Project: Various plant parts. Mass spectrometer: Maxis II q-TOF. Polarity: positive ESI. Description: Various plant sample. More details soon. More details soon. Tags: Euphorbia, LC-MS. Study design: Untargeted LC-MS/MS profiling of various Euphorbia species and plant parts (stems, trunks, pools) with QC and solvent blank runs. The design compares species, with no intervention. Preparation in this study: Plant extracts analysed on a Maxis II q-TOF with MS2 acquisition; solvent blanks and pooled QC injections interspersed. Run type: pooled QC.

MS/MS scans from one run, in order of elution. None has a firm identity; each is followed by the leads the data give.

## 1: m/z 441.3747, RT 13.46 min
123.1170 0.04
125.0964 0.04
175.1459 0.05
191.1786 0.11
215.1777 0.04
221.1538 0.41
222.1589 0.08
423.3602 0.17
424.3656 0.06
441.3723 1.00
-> Ion formula probably C30H49O2+. This scan alone may not settle the call. (p = 0.90).
Peaks: 441.3723 = C30H49O2+ precursor | 423.3602 = C30H47O+ (H2O lost) | 221.1538 = C14H21O2+ | 215.1777 = C16H23+ | 191.1786 = C14H23+ | 175.1459 = C13H19+ | 125.0964 = C8H13O+ | 123.1170 = C9H15+

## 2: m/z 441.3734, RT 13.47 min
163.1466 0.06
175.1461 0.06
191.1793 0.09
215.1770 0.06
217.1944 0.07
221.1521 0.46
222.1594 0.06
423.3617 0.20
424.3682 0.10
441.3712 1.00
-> Likely formula C30H48O2 ([M+H]+, ion C30H49O2+). (p = 0.80).
Peaks: 441.3712 = C30H49O2+ precursor | 423.3617 = C30H47O+ (H2O lost) | 221.1521 = C14H21O2+ | 217.1944 = C16H25+ | 215.1770 = C16H23+ | 191.1793 = C14H23+ | 175.1461 = C13H19+ | 163.1466 = C12H19+

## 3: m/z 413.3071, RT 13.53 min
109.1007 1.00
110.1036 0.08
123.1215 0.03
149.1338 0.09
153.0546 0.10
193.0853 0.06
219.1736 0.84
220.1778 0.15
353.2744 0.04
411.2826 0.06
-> Ion formula probably C27H41O3+. (p = 0.85).
Peaks: 219.1736 = C15H23O+ | 193.0853 = C11H13O3+ | 153.0546 = C8H9O3+ | 149.1338 = C11H17+ | 109.1007 = C8H13+
Structure candidates for C27H40O3 [M+H]+, most likely first: CCCCC=CC(C)=CC=CC(=O)OC1CCC2CC(=O)C(=C(C)C)CC2(C)C1C (in silico), p=0.08 | CC=CCCC=CCCC=CC(=O)OC(=O)C=C(C)CCC=C(C)CCC=C(C)C, p=0.06 | not listed, p=0.86

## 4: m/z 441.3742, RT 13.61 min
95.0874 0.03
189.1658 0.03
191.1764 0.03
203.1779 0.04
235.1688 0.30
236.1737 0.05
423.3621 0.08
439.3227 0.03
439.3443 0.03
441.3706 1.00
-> Ion formula probably C30H49O2+. (p = 0.81).
Peaks: 441.3706 = C30H49O2+ precursor | 423.3621 = C30H47O+ (H2O lost) | 235.1688 = C15H23O2+ | 203.1779 = C15H23+

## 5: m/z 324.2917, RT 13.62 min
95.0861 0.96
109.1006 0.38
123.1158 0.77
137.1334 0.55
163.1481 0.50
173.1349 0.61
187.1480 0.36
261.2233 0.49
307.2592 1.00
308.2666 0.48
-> Ion formula probably C20H38NO2+. (p = 0.73).
Peaks: 307.2592 = C20H35O2+ (NH3 lost) | 261.2233 = C18H29O+ (C2H9NO lost) | 163.1481 = C12H19+ | 137.1334 = C10H17+ | 123.1158 = C9H15+ | 109.1006 = C8H13+ | 95.0861 = C7H11+

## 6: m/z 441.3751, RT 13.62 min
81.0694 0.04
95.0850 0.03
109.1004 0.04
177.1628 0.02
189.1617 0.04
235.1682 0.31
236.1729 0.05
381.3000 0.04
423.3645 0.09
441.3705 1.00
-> Likely formula C30H48O2 ([M+H]+, ion C30H49O2+). (p = 0.89).
Peaks: 441.3705 = C30H49O2+ precursor | 423.3645 = C30H47O+ (H2O lost) | 235.1682 = C15H23O2+ | 189.1617 = C14H21+ | 177.1628 = C13H21+ | 109.1004 = C8H13+ | 95.0850 = C7H11+ | 81.0694 = C6H9+

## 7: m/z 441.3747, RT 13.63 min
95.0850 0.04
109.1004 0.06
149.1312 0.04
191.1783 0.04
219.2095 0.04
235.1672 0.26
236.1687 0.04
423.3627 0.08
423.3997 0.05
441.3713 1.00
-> Likely formula C30H48O2 ([M+H]+, ion C30H49O2+). (p = 0.89).
Peaks: 441.3713 = C30H49O2+ precursor | 423.3627 = C30H47O+ (H2O lost) | 235.1672 = C15H23O2+ | 219.2095 = C16H27+ | 191.1783 = C14H23+ | 149.1312 = C11H17+ | 109.1004 = C8H13+ | 95.0850 = C7H11+

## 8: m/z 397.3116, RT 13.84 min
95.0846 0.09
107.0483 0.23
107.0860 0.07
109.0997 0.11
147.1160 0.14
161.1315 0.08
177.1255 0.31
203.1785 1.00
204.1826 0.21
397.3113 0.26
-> Likely delta-Tocotrienol, CC(C)=CCCC(C)=CCCC(C)=CCCC1(C)CCc2cc(O)cc(C)c2O1 or a close isomer (C27H40O2, [M+H]+). Likely class: Prenol lipids. This scan alone may not settle the call. (p = 0.71).
Peaks: 397.3113 = C27H41O2+ precursor | 203.1785 = C15H23+ | 177.1255 = C12H17O+ | 161.1315 = C12H17+ | 147.1160 = C11H15+ | 109.0997 = C8H13+ | 107.0860 = C8H11+ | 107.0483 = C7H7O+ | 95.0846 = C7H11+
Structure candidates for C27H40O2 [M+H]+, most likely first: delta-Tocotrienol, CC(C)=CCCC(C)=CCCC(C)=CCCC1(C)CCc2cc(O)cc(C)c2O1, p=0.18 | not listed, p=0.82
